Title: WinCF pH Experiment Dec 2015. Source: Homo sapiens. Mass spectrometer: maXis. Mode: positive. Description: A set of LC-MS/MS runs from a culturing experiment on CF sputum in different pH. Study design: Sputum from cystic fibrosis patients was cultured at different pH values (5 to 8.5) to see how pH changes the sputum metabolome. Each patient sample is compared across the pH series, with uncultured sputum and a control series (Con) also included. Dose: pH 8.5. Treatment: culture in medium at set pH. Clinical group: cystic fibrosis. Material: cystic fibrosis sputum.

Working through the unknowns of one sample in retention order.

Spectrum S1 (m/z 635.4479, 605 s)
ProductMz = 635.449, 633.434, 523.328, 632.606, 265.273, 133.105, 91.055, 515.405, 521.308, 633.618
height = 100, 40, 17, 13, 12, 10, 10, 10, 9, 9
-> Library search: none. Formula: undetermined. Low-mass fragments fit 91.055 C7H7+. Commonly read as 91.055 (benzyl or tropylium), though other structures fit.

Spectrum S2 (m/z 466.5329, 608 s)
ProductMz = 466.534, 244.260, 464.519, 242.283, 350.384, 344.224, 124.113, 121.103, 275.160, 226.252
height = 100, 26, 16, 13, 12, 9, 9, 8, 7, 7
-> Ion formula probably C32H68N+.

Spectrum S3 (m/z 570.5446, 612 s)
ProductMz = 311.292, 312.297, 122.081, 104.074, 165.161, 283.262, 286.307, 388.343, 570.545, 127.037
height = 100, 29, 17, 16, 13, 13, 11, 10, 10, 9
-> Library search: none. Tentative formulas, best first: C35H72NO4+, score 0.53. Under C35H72NO4+: peaks explained: 388.343 C22H46NO4+, 311.292 C20H39O2+, 283.262 C18H35O2+.

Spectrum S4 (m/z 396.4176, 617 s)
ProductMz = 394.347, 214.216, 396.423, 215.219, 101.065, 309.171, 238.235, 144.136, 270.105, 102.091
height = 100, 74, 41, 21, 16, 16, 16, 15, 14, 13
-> Ion formula probably C26H54NO+. Much of the strong signal is not assigned to this ion.

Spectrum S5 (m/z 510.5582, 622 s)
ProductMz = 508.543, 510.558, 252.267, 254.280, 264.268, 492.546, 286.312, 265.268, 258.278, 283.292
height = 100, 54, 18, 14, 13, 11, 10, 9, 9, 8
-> Ion formula probably C34H72NO+.

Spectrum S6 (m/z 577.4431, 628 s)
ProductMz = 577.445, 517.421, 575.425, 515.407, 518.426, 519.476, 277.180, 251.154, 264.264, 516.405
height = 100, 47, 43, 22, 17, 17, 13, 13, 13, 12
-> Ion formula probably C35H61O6+.

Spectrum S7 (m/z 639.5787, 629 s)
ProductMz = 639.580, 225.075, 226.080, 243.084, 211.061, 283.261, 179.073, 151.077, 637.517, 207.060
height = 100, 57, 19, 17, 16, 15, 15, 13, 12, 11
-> Ion formula probably C42H75N2O2+. This ion alone may not settle the call.

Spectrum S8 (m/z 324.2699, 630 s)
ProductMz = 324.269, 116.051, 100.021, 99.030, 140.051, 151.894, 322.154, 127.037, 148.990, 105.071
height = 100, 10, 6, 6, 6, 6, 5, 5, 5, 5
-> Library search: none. Formula: undetermined.

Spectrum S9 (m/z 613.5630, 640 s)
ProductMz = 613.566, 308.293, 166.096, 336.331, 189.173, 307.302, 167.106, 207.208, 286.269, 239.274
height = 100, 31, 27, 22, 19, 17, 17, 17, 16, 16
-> Ion formula probably C38H74N2NaO2+. This ion alone may not settle the call.

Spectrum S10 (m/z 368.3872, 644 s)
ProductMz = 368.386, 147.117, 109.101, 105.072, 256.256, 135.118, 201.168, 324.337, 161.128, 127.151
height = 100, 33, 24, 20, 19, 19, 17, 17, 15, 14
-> Ion formula probably C24H50NO+. The call may need more than this one scan.

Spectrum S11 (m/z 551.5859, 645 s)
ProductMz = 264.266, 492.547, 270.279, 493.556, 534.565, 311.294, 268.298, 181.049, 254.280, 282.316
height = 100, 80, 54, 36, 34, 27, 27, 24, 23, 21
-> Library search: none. Tentative formulas, best first: C36H75N2O+, score 0.29.

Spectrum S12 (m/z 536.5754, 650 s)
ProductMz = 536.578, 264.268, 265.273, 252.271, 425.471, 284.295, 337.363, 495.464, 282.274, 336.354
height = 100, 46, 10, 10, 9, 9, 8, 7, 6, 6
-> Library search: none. Tentative formulas, best first: C36H74NO+, score 0.33.

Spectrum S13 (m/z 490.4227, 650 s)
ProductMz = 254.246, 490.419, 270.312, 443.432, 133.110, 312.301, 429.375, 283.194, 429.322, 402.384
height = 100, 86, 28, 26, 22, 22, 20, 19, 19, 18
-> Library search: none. Tentative formulas, best first: C31H56NO3+, score 0.12.

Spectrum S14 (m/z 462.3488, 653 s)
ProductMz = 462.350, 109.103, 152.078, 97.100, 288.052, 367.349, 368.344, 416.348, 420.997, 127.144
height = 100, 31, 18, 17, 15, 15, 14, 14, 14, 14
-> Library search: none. Formula: undetermined. Low-mass fragments fit 97.100 C7H13+.

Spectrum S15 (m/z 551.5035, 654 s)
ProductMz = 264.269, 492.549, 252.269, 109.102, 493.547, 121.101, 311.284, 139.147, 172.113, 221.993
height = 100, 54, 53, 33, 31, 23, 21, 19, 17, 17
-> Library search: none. Formula: undetermined. Low-mass fragments fit 172.113 C12H14N+, 139.147 C10H19+, 121.101 C9H13+.
